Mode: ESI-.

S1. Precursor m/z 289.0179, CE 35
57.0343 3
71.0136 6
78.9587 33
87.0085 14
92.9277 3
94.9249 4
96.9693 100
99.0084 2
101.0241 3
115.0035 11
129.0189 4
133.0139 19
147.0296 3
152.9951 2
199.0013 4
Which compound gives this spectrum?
Ranked ion formulas (unconfirmed): C6H15N2O5P2S- (84% of fragment height). The spectrum may be mixed. tR 1.1 min.

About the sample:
Organism or sample type: Homo sapiens
Instrument: Thermo Fusion Tribrid Orbitrap
Study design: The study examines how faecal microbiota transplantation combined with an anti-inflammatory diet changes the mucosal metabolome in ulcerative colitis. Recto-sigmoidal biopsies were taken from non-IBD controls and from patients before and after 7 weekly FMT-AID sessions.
This injection: treatment: before FMT-AID; material: colon biopsy; clinical group: ulcerative colitis; chromatography: Reversed phase; ACQUITY UPLC CSH C18 (100 x 1 mm, 1.7 um); factor: Pre-FMT
Project: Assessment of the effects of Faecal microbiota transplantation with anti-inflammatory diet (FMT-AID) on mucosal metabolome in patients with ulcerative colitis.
